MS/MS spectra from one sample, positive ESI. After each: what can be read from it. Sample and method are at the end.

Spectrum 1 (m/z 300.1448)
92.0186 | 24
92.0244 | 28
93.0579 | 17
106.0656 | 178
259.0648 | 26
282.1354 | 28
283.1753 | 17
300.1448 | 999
Best ion formula, uncertain: C14H22NO6+. A better scan would help confirm this. Confidence 0.84. It comes off at 1.5 min.
Annotated peaks: m/z 300.1448 C14H22NO6+ precursor; m/z 282.1354 C14H20NO5+ loss of H2O; m/z 106.0656 C7H8N+

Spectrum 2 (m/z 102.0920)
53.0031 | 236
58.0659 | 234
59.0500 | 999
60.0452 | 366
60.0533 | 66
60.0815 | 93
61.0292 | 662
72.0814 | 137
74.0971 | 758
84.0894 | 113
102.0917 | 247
Losses from the precursor: CO to 74.0971, CH2O to 72.0814, C3H6 to 60.0452. By mass alone: 74.0971 C4H12N+, 72.0814 C4H10N+. It comes off at 1.5 min.

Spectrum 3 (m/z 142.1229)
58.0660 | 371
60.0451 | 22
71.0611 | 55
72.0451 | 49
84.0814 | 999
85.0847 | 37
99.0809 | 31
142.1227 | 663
Ion C8H16NO+, likely [M+H]+ of C8H15NO; structure open. Confidence 0.72. It comes off at 1.5 min.
Annotated peaks: m/z 142.1227 C8H16NO+ precursor; m/z 84.0814 C5H10N+ loss of C3H6O; m/z 72.0451 C3H6NO+ loss of C5H10; m/z 58.0660 C3H8N+ loss of C5H8O

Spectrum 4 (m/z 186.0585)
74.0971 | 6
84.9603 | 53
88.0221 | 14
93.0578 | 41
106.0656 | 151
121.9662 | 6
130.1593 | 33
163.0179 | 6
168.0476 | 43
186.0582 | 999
Best ion formula, uncertain: C8H12NO2S+. Confidence 0.62. It comes off at 1.5 min.
Annotated peaks: m/z 186.0582 C8H12NO2S+ precursor; m/z 168.0476 C8H10NOS+ loss of H2O; m/z 106.0656 C7H8N+ loss of CH4O2S; m/z 93.0578 C6H7N+•; m/z 88.0221 C3H6NS+ loss of C5H6O2

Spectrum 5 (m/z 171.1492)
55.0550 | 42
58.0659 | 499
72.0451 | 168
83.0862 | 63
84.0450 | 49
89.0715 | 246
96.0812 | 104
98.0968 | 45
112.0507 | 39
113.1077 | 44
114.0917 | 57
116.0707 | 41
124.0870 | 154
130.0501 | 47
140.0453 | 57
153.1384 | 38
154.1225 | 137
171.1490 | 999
Ion C9H19N2O+, likely [M+H]+ of C9H18N2O; structure open. Confidence 0.82. It comes off at 1.7 min.
Structure candidates for C9H18N2O [M+H]+, most likely first: CC1(C)CC(=NO)CC(C)(C)N1: 10%; other: 90%
Annotated peaks: m/z 171.1490 C9H19N2O+ precursor; m/z 154.1225 C9H16NO+ loss of NH3; m/z 153.1384 C9H17N2+ loss of H2O; m/z 114.0917 C6H12NO+ loss of C3H7N; m/z 113.1077 C6H13N2+ loss of C3H6O; m/z 98.0968 C6H12N+ loss of C3H7NO; m/z 96.0812 C6H10N+ loss of C3H9NO; m/z 89.0715 C3H9N2O+ loss of C6H10; m/z 84.0450 C4H6NO+ loss of C5H13N; m/z 83.0862 C6H11+ loss of C3H8N2O; m/z 72.0451 C3H6NO+ loss of C6H13N; m/z 58.0659 C3H8N+; m/z 55.0550 C4H7+

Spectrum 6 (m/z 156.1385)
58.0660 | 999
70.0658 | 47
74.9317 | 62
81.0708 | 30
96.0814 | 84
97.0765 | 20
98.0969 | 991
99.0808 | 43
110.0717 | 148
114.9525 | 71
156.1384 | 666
Tentatively Triacetonamine, CC1(C)CC(=O)CC(C)(C)N1 (C9H17NO, [M+H]+). Confidence 0.66. It comes off at 1.5 min.
Structure candidates for C9H17NO [M+H]+, most likely first: Triacetonamine, CC1(C)CC(=O)CC(C)(C)N1: 66%; other: 34%
Annotated peaks: m/z 156.1384 C9H18NO+ precursor; m/z 99.0808 C6H11O+ loss of C3H7N; m/z 98.0969 C6H12N+ loss of C3H6O; m/z 96.0814 C6H10N+ loss of C3H8O; m/z 70.0658 C4H8N+ loss of C5H10O; m/z 58.0660 C3H8N+ loss of C6H10O

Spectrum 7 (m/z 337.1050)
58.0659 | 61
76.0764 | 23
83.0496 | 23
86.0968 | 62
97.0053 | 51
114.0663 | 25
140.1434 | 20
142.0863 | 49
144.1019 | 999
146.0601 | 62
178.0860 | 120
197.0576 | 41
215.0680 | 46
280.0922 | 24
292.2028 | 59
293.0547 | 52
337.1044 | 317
By mass alone: 146.0601 C9H8NO+, 144.1019 C7H14NO2+, 86.0968 C5H12N+, 58.0659 C3H8N+. It comes off at 1.7 min.

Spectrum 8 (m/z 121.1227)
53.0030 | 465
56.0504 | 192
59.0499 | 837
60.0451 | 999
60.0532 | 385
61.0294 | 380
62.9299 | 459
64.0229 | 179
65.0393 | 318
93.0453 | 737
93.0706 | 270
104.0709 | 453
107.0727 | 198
Unassigned. It comes off at 1.5 min.

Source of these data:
Source: Homo sapiens
Instrument: Q-Exactive MS
Study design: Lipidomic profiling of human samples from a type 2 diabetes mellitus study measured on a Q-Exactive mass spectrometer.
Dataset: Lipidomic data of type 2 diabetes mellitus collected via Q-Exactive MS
